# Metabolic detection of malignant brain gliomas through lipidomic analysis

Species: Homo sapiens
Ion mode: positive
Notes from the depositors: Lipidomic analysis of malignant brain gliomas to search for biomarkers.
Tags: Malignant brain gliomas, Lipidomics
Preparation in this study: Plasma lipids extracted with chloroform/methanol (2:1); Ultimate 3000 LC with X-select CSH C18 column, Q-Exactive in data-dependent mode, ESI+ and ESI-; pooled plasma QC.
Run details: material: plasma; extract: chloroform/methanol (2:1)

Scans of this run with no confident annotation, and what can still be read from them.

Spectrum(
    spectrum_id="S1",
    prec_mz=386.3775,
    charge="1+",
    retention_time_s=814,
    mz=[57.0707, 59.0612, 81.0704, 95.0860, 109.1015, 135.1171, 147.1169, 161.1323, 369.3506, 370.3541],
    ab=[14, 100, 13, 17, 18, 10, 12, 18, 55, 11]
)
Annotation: The ion is C27H48N+. Likely class: Steroids and steroid derivatives.
Assigned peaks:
57.0707 C4H9+
81.0704 C6H9+
95.0860 C7H11+
109.1015 C8H13+
135.1171 C10H15+
147.1169 C11H15+
161.1323 C12H17+
369.3506 C27H45+

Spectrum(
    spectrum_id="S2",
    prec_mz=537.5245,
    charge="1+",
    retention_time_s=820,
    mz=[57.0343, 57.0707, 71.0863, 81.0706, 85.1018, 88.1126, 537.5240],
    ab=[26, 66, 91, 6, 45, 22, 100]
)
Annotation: Best ion formula, uncertain: C35H69O3+.
Assigned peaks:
57.0343 C3H5O+
57.0707 C4H9+
71.0863 C5H11+
81.0706 C6H9+
85.1018 C6H13+
537.5240 C35H69O3+ precursor

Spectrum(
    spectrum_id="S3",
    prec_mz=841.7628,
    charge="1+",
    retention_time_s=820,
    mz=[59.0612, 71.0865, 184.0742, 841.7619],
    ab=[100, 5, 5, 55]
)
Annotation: The ion is C53H102NaO5+. This ion alone may not settle the call. Some main peaks are unassigned, so the spectrum may be mixed.

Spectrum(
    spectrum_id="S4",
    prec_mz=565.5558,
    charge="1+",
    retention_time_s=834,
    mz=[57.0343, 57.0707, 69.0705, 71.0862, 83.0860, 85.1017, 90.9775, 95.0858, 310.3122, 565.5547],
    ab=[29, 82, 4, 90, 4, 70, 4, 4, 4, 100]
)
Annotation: Formula candidates: C37H73O3+ (81% of fragment height). If right, neutral C37H72O3, [M+H]+. If C37H73O3+: assigned ions: 95.0858 C7H11+, 85.1017 C6H13+, 83.0860 C6H11+, 71.0862 C5H11+, 69.0705 C5H9+, 57.0707 C4H9+, 57.0343 C3H5O+.

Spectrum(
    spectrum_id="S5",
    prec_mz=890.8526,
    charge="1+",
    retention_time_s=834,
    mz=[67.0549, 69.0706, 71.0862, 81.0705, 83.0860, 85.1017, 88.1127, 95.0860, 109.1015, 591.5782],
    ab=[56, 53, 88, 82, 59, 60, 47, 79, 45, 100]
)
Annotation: Best ion formula, uncertain: C57H112NO5+. Likely class: Glycerolipids.
Assigned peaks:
67.0549 C5H7+
69.0706 C5H9+
71.0862 C5H11+
81.0705 C6H9+
83.0860 C6H11+
85.1017 C6H13+
95.0860 C7H11+
109.1015 C8H13+

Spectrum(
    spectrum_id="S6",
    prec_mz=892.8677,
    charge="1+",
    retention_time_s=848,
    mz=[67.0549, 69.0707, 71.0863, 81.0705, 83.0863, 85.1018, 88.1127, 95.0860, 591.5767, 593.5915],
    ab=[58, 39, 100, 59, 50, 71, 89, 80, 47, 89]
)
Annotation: Best ion formula, uncertain: C57H114NO5+. Likely class: Glycerolipids.
Assigned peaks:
67.0549 C5H7+
69.0707 C5H9+
71.0863 C5H11+
81.0705 C6H9+
83.0863 C6H11+
85.1018 C6H13+
95.0860 C7H11+
591.5767 C39H75O3+
593.5915 C39H77O3+

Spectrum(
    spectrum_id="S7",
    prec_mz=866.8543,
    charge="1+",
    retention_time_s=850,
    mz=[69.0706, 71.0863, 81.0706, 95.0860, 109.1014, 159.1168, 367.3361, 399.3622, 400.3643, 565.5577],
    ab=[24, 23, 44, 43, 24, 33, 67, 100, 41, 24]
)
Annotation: Best ion formula, uncertain: C55H112NO5+.
Assigned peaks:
69.0706 C5H9+
71.0863 C5H11+
81.0706 C6H9+
95.0860 C7H11+
109.1014 C8H13+
159.1168 C12H15+
367.3361 C27H43+
399.3622 C28H47O+
565.5577 C37H73O3+
